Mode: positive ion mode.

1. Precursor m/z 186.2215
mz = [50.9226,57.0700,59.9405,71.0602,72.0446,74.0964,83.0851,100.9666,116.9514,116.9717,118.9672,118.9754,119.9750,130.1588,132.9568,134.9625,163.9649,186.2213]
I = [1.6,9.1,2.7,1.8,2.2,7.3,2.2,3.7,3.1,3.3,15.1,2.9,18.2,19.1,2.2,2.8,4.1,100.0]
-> Composition C12H28N+; not identified further. Elutes at 6.2 min.

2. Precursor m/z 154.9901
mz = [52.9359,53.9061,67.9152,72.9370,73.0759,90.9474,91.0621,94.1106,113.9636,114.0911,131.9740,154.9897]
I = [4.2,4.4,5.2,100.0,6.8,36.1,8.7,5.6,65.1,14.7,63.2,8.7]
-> Likely inorganic or metal-containing ion. Elutes at 6.2 min.

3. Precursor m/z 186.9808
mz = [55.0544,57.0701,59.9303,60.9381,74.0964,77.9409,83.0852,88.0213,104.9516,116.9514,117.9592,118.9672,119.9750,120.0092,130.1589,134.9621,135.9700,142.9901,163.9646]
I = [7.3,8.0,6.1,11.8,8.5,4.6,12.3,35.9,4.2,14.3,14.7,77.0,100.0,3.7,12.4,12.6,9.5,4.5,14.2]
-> Likely inorganic or metal-containing ion. Elutes at 6.2 min.

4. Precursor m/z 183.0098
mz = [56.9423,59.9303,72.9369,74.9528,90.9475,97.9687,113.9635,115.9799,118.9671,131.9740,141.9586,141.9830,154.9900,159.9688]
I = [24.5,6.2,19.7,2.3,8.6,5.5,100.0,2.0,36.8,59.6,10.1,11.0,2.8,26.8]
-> Likely inorganic or metal-containing ion. Elutes at 6.2 min.

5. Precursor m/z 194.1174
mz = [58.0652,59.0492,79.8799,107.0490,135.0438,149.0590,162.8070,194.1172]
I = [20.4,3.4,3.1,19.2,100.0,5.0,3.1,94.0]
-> [M]+ of C11H16NO2; best candidate, uncertain: (4-carboxyphenyl)methyl-trimethylazanium, C[N+](C)(C)Cc1ccc(C(=O)O)cc1. Elutes at 6.2 min.
Possible structures for C11H16NO2 [M]+ (probability): (4-carboxyphenyl)methyl-trimethylazanium, C[N+](C)(C)Cc1ccc(C(=O)O)cc1, p=0.57; (3-carboxyphenyl)methyl-trimethylazanium, C[N+](C)(C)Cc1cccc(C(=O)O)c1, p=0.06; none of these, p=0.37

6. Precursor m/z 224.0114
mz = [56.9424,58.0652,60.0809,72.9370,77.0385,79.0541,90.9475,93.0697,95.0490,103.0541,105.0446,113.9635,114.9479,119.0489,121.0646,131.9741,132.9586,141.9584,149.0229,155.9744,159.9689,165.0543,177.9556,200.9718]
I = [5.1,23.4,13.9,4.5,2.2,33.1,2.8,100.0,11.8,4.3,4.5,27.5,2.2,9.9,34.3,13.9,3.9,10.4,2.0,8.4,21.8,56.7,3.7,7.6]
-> Unassigned. Elutes at 6.2 min.

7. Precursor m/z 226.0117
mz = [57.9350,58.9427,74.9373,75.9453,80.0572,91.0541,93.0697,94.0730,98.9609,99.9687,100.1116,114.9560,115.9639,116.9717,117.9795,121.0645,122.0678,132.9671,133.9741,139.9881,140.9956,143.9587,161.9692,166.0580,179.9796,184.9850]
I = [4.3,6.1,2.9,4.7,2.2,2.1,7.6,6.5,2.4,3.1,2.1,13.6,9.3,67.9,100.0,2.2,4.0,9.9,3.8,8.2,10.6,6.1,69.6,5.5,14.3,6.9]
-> Likely inorganic or metal-containing ion. Elutes at 6.2 min.

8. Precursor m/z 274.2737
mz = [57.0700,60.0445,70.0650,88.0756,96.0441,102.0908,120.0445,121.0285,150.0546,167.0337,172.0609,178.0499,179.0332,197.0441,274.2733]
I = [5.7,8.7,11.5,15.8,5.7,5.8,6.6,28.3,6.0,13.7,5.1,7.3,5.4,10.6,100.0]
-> Composition C16H36NO2+; not identified further. Elutes at 6.2 min.

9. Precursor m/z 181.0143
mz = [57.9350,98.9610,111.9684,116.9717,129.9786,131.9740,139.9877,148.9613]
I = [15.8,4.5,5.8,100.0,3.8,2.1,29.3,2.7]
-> Likely inorganic or metal-containing ion. Elutes at 6.2 min.

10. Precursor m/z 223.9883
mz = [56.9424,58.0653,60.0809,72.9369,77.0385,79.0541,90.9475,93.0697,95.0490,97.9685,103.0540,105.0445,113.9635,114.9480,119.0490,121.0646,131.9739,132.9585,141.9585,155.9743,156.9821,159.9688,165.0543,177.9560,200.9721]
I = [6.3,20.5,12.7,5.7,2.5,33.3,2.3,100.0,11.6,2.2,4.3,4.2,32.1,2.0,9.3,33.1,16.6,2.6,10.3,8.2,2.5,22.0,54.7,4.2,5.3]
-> Likely inorganic or metal-containing ion. A better scan would help confirm this. Elutes at 6.3 min.

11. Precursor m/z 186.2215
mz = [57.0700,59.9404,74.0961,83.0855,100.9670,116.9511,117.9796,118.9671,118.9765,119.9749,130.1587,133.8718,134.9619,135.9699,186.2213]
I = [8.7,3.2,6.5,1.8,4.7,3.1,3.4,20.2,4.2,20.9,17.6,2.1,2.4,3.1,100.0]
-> Composition C12H28N+; not identified further. Elutes at 6.3 min.

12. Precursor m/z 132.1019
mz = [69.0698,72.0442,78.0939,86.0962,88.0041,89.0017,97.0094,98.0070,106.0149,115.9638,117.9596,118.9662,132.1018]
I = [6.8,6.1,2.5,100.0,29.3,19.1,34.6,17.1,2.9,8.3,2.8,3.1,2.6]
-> Likely formula C6H13NO2 ([M+H]+, ion C6H14NO2+). Much of the strong signal is not assigned to this ion. Elutes at 6.3 min.

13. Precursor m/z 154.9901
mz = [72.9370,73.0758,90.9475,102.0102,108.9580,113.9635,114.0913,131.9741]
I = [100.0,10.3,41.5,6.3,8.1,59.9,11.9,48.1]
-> Likely inorganic or metal-containing ion. Elutes at 6.3 min.

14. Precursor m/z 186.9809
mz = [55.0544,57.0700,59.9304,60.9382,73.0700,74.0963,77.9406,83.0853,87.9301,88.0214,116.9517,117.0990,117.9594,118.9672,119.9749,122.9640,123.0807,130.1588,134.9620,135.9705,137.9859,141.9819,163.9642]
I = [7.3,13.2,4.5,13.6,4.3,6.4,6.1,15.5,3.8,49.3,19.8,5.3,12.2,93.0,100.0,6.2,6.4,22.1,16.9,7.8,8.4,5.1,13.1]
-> Likely inorganic or metal-containing ion. Elutes at 6.3 min.

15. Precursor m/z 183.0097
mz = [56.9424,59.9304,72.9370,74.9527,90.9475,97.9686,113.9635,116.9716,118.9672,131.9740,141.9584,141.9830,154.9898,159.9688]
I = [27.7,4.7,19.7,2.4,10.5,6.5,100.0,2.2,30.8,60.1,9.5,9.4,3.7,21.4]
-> Likely inorganic or metal-containing ion. Elutes at 6.3 min.

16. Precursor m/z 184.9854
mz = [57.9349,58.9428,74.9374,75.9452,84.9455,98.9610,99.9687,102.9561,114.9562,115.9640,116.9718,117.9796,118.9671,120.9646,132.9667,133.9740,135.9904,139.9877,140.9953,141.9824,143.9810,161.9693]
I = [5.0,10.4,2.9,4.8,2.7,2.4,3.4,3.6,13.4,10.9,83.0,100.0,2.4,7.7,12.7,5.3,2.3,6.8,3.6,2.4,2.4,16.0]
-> Likely inorganic or metal-containing ion. Elutes at 6.3 min.

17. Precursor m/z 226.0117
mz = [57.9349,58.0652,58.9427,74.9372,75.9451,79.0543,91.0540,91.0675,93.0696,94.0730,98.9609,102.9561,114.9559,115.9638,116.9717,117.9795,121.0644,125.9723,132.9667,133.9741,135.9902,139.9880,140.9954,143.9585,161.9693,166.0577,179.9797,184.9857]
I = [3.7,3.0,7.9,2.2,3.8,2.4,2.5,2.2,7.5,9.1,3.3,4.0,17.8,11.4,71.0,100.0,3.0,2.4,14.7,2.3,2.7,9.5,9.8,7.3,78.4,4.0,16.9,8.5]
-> Likely inorganic or metal-containing ion. Elutes at 6.3 min.

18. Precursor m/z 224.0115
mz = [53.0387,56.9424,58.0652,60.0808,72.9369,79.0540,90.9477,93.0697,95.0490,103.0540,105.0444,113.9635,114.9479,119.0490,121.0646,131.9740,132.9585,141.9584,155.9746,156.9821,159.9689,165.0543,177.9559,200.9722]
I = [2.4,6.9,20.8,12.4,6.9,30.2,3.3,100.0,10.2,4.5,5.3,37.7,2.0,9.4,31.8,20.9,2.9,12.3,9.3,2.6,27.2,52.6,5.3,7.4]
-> Fragments with one fitting formula: 105.0444 C6H5N2+. Elutes at 6.3 min.

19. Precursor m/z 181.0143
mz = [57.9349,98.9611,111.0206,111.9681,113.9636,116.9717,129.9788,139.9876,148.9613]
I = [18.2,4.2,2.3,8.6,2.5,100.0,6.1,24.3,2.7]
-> Likely inorganic or metal-containing ion. Elutes at 6.3 min.

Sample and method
MS platform: Q Exactive
Run type: blank
Title: BAAT knockout mouse metabolome
Accession: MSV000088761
